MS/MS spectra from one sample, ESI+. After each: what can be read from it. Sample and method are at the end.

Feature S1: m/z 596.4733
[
89.060  100
90.063  5
133.086  68
134.089  5
177.112  21
195.123  4 <C8H19O5+>
239.149  6 <C10H23O6+>
283.175  71 <C12H27O7+>
284.178  11
]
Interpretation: Likely formula C31H62O9 ([M+NH4]+, ion C31H66NO9+). This scan alone may not settle the call. Elutes at 344 s.
Candidates for C31H62O9 [M+NH4]+, with the chance of each: CCCCCCCCCCCCCCCCC(=O)OCCOCCOCCOCCOCCOCCOCCO (in silico) 0.14; none of these 0.86

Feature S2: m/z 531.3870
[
81.070  3 <C6H9+>
83.087  1
87.045  4 <C4H7O2+>
89.060  12
93.071  1
95.086  3 <C7H11+>
97.102  1 <C7H13+>
99.046  1
99.081  1 <C6H11O+>
107.087  1
109.101  1 <C8H13+>
115.076  1 <C6H11O2+>
117.091  1 <C6H13O2+>
119.086  1 <C9H11+>
121.101  1 <C9H13+>
123.117  1 <C9H15+>
133.086  8
135.117  1 <C10H15+>
177.112  2
281.248  1 <C18H33O2+>
283.263  3 <C18H35O2+>
295.263  1
297.278  1
307.263  3
308.266  1
309.278  2
447.355  1
531.387  100 <C27H56NaO8+ precursor>
]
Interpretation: Likely formula C27H56O8 ([M+Na]+, ion C27H56NaO8+). Likely class: Organooxygen compounds. Another ion of the same compound would help confirm this. Elutes at 340 s.

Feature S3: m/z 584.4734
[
85.102  14 <C6H13+>
87.045  6 <C4H7O2+>
89.060  100 <C4H9O2+>
90.064  5
97.102  5 <C7H13+>
117.091  6 <C6H13O2+>
133.086  58 <C6H13O3+>
177.112  20 <C8H17O4+>
221.138  4 <C10H21O5+>
283.263  38 <C18H35O2+>
285.279  5 <C18H37O2+>
371.227  6 <C16H35O9+>
567.446  7 <C30H63O9+ (NH3 lost)>
]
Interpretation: Tentatively CCCCCCCCCCCCCCOCCOCCOCCOCCOCCOCCOCCOCCO or a related isomer (C30H62O9, [M+NH4]+). Likely class: Organooxygen compounds. Elutes at 345 s.
Candidates for C30H62O9 [M+NH4]+, with the chance of each: CCCCCCCCCCCCCCOCCOCCOCCOCCOCCOCCOCCOCCO 0.64; none of these 0.36

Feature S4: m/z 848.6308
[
85.102  16 <C6H13+>
87.045  15 <C4H7O2+>
89.060  100 <C4H9O2+>
97.102  5 <C7H13+>
117.091  11 <C6H13O2+>
131.070  4 <C6H11O3+>
133.086  53 <C6H13O3+>
177.112  18 <C8H17O4+>
285.279  4 <C18H37O2+>
]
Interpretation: Likely formula C42H86O15 ([M+NH4]+, ion C42H90NO15+). Likely class: Organooxygen compounds. Elutes at 343 s.
Candidates for C42H86O15 [M+NH4]+, with the chance of each: CCCCCCCCCCCCCCOCCOCCOCCOCCOCCOCCOCCOCCOCCOCCOCCOCCOCCOCCO 0.47; none of these 0.53

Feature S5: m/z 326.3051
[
79.055  5 <C6H7+>
81.070  17 <C6H9+>
83.086  19 <C6H11+>
85.103  3
89.060  2
90.055  14 <C3H8NO2+>
93.070  7 <C7H9+>
95.086  22 <C7H11+>
97.065  3 <C6H9O+>
97.102  17 <C7H13+>
107.087  6
109.102  13 <C8H13+>
111.082  2
111.117  6 <C8H15+>
121.101  15 <C9H13+>
123.117  4 <C9H15+>
135.119  14
137.134  2
149.133  5 <C11H17+ (C9H23NO2 lost)>
163.150  2
186.222  4 <C12H28N+ (C8H12O2 lost)>
247.242  5 <C18H31+ (C2H9NO2 lost)>
248.249  2
265.252  5 <C18H33O+ (C2H7NO lost)>
308.294  20 <C20H38NO+ (H2O lost)>
309.284  36
310.281  9
326.305  100 <C20H40NO2+ precursor>
]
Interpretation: The ion is C20H40NO2+. Likely class: Organonitrogen compounds. Elutes at 338 s.

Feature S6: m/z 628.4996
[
85.102  15 <C6H13+>
87.045  7 <C4H7O2+>
89.060  100 <C4H9O2+>
90.063  4
97.102  5 <C7H13+>
117.091  7 <C6H13O2+>
133.086  57 <C6H13O3+>
177.112  19 <C8H17O4+>
221.138  4 <C10H21O5+>
283.263  21 <C18H35O2+>
285.279  6 <C18H37O2+>
611.472  6 <C32H67O10+ (NH3 lost)>
]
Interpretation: Tentatively CCCCCCCCCCCCCCOCCOCCOCCOCCOCCOCCOCCOCCOCCO or a related isomer (C32H66O10, [M+NH4]+). Likely class: Organooxygen compounds. Elutes at 345 s.
Candidates for C32H66O10 [M+NH4]+, with the chance of each: CCCCCCCCCCCCCCOCCOCCOCCOCCOCCOCCOCCOCCOCCO 0.68; none of these 0.32

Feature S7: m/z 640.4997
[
89.060  100 <C4H9O2+>
90.063  5
133.086  81 <C6H13O3+>
134.089  5
177.112  22 <C8H17O4+>
239.149  4 <C10H23O6+>
283.175  6 <C12H27O7+>
327.201  52 <C14H31O8+>
328.204  9
]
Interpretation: Likely formula C33H66O10 ([M+NH4]+, ion C33H70NO10+). Elutes at 344 s.

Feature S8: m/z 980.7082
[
85.102  13 <C6H13+>
87.045  18 <C4H7O2+>
89.060  100 <C4H9O2+>
90.064  4
97.102  4 <C7H13+>
117.091  11 <C6H13O2+>
131.070  5 <C6H11O3+>
133.086  49 <C6H13O3+>
177.112  15 <C8H17O4+>
283.263  5 <C18H35O2+>
]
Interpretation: Tentatively CCCCCCCCCCCCCCOCCOCCOCCOCCOCCOCCOCCOCCOCCOCCOCCOCCOCCOCCOCCOCCOCCO or a related isomer (C48H98O18, [M+NH4]+). Elutes at 342 s.
Candidates for C48H98O18 [M+NH4]+, with the chance of each: CCCCCCCCCCCCCCOCCOCCOCCOCCOCCOCCOCCOCCOCCOCCOCCOCCOCCOCCOCCOCCOCCO 0.30; none of these 0.70

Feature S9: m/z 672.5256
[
85.102  16 <C6H13+>
87.045  9 <C4H7O2+>
89.060  100 <C4H9O2+>
90.063  4
97.102  5 <C7H13+>
117.091  8 <C6H13O2+>
133.086  56 <C6H13O3+>
177.112  18 <C8H17O4+>
283.263  11 <C18H35O2+>
285.279  5 <C18H37O2+>
]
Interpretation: Likely formula C34H70O11 ([M+NH4]+, ion C34H74NO11+). Likely class: Organooxygen compounds. Elutes at 345 s.
Candidates for C34H70O11 [M+NH4]+, with the chance of each: CCCCCCCCCCCCCCOCCOCCOCCOCCOCCOCCOCCOCCOCCOCCO 0.28; CCCCCCCCCCCCC(C)OCCOCCOCCOCCOCCOCCOCCOCCOCCOCCO (in silico) 0.05; none of these 0.67

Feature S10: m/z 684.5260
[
87.045  5 <C4H7O2+>
89.060  100 <C4H9O2+>
90.064  4
133.086  73 <C6H13O3+>
134.089  6
177.112  23 <C8H17O4+>
327.201  4 <C14H31O8+>
371.227  31 <C16H35O9+>
372.231  6
]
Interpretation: Likely formula C35H70O11 ([M+NH4]+, ion C35H74NO11+). Elutes at 344 s.

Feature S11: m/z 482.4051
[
85.102  16 <C6H13+>
89.060  100
90.063  5
133.086  60
134.089  5
177.112  19
283.175  28 <C12H27O7+ (C13H29N lost)>
465.379  14 <C25H53O7+ (NH3 lost)>
466.382  6
]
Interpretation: Likely formula C25H52O7 ([M+NH4]+, ion C25H56NO7+). Likely class: Organooxygen compounds. Elutes at 339 s.
Candidates for C25H52O7 [M+NH4]+, with the chance of each: CCCCCCCCCCCCCOCCOCCOCCOCCOCCOCCO 0.27; CCCCCCCCCCCC(C)OCCOCCOCCOCCOCCOCCO (in silico) 0.08; none of these 0.65

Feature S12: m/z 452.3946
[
85.102  16 <C6H13+>
89.060  100
90.063  5
133.086  54
151.096  5 <C6H15O4+>
177.112  11
239.149  21 <C10H23O6+>
435.368  21 <C24H51O6+ (NH3 lost)>
436.371  8
]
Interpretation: Tentatively CCCCCCCCCCCCCCOCCOCCOCCOCCOCCO or a related isomer (C24H50O6, [M+NH4]+). Likely class: Organooxygen compounds. Elutes at 348 s.
Candidates for C24H50O6 [M+NH4]+, with the chance of each: CCCCCCCCCCCCCCOCCOCCOCCOCCOCCO 0.55; none of these 0.45

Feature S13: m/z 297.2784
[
79.055  16 <C6H7+>
81.070  71 <C6H9+>
83.086  81 <C6H11+>
85.102  26 <C6H13+>
93.070  38 <C7H9+>
95.086  77 <C7H11+>
97.065  35 <C6H9O+>
97.102  77 <C7H13+>
107.086  47 <C8H11+ (C11H26O2 lost)>
109.101  48 <C8H13+ (C11H24O2 lost)>
111.081  28 <C7H11O+ (C12H26O lost)>
111.117  41 <C8H15+ (C11H22O2 lost)>
121.101  74 <C9H13+ (C10H24O2 lost)>
123.117  24 <C9H15+ (C10H22O2 lost)>
125.096  22 <C8H13O+ (C11H24O lost)>
135.117  86 <C10H15+ (C9H22O2 lost)>
137.132  12 <C10H17+ (C9H20O2 lost)>
139.112  19 <C9H15O+ (C10H22O lost)>
149.132  63 <C11H17+ (C8H20O2 lost)>
151.148  12 <C11H19+ (C8H18O2 lost)>
153.127  14 <C10H17O+ (C9H20O lost)>
163.148  33 <C12H19+ (C7H18O2 lost)>
177.164  23
191.179  17
247.242  100 <C18H31+ (CH6O2 lost)>
248.245  25
265.252  65 <C18H33O+ (CH4O lost)>
266.256  18
]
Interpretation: Tentatively the lipid FA 18:1 methyl ester (C19H36O2, [M+H]+). Elutes at 344 s.

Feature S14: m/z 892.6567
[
85.102  15 <C6H13+>
87.045  17 <C4H7O2+>
89.060  100 <C4H9O2+>
90.063  4
97.102  5 <C7H13+>
117.091  12 <C6H13O2+>
131.070  5 <C6H11O3+>
133.086  53 <C6H13O3+>
177.112  17 <C8H17O4+>
285.279  5 <C18H37O2+>
]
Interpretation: Tentatively CCCCCCCCCCCCCCOCCOCCOCCOCCOCCOCCOCCOCCOCCOCCOCCOCCOCCOCCOCCO or a related isomer (C44H90O16, [M+NH4]+). Elutes at 342 s.
Candidates for C44H90O16 [M+NH4]+, with the chance of each: CCCCCCCCCCCCCCOCCOCCOCCOCCOCCOCCOCCOCCOCCOCCOCCOCCOCCOCCOCCO 0.33; none of these 0.67

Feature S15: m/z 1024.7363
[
85.102  14 <C6H13+>
87.045  21 <C4H7O2+>
89.060  100 <C4H9O2+>
97.102  5 <C7H13+>
117.091  12 <C6H13O2+>
131.070  5 <C6H11O3+>
133.086  52 <C6H13O3+>
177.112  16 <C8H17O4+>
]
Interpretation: Tentatively CCCCCCCCCCCCCCOCCOCCOCCOCCOCCOCCOCCOCCOCCOCCOCCOCCOCCOCCOCCOCCOCCOCCO or a related isomer (C50H102O19, [M+NH4]+). Elutes at 340 s.
Candidates for C50H102O19 [M+NH4]+, with the chance of each: CCCCCCCCCCCCCCOCCOCCOCCOCCOCCOCCOCCOCCOCCOCCOCCOCCOCCOCCOCCOCCOCCOCCO 0.33; none of these 0.67

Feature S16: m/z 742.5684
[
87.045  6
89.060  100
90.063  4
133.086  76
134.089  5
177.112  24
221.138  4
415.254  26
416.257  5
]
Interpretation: Fragments with one fitting formula: 133.086 C6H13O3+, 89.060 C4H9O2+, 87.045 C4H7O2+. Formula candidates: C38H80NO12+, score 0.16. Elutes at 348 s.

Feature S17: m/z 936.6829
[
85.102  14 <C6H13+>
87.045  18 <C4H7O2+>
89.060  100 <C4H9O2+>
90.063  4
97.102  5 <C7H13+>
117.091  11 <C6H13O2+>
131.070  5 <C6H11O3+>
133.086  53 <C6H13O3+>
177.112  17 <C8H17O4+>
]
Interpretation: Tentatively CCCCCCCCCCCCCCOCCOCCOCCOCCOCCOCCOCCOCCOCCOCCOCCOCCOCCOCCOCCOCCO or a related isomer (C46H94O17, [M+NH4]+). Likely class: Organooxygen compounds. Elutes at 342 s.
Candidates for C46H94O17 [M+NH4]+, with the chance of each: CCCCCCCCCCCCCCOCCOCCOCCOCCOCCOCCOCCOCCOCCOCCOCCOCCOCCOCCOCCOCCO 0.41; none of these 0.59

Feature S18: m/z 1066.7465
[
87.045  6 <C4H7O2+>
89.060  25 <C4H9O2+>
133.086  15 <C6H13O3+>
177.112  4 <C8H17O4+>
283.263  100 <C18H35O2+>
284.266  19
]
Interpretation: Likely formula C52H104O20 ([M+NH4]+, ion C52H108NO20+). Elutes at 346 s.
Candidates for C52H104O20 [M+NH4]+, with the chance of each: CCCCCCCCCCCCCCCC(=O)OCCOCCOCCOCCOCCOCCOCCOCCOCCOCCOCCOCCOCCOCCOCCOCCOCCOCCO (in silico) 0.20; none of these 0.80

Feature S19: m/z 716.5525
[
85.102  16 <C6H13+>
87.045  10 <C4H7O2+>
89.060  100 <C4H9O2+>
90.063  5
97.102  5 <C7H13+>
117.091  9 <C6H13O2+>
133.086  55 <C6H13O3+>
177.112  18 <C8H17O4+>
283.263  9 <C18H35O2+>
285.279  5 <C18H37O2+>
]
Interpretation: Tentatively CCCCCCCCCCCCCCOCCOCCOCCOCCOCCOCCOCCOCCOCCOCCOCCO or a related isomer (C36H74O12, [M+NH4]+). Likely class: Organooxygen compounds. Elutes at 344 s.
Candidates for C36H74O12 [M+NH4]+, with the chance of each: CCCCCCCCCCCCCCOCCOCCOCCOCCOCCOCCOCCOCCOCCOCCOCCO 0.69; none of these 0.31

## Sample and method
Listed for the study as a whole: Homo sapiens, environmental samples
MS platform: Orbitrap (Q-Exactive)
Study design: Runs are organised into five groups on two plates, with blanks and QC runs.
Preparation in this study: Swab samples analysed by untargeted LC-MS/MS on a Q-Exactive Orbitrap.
Sample: material: swab
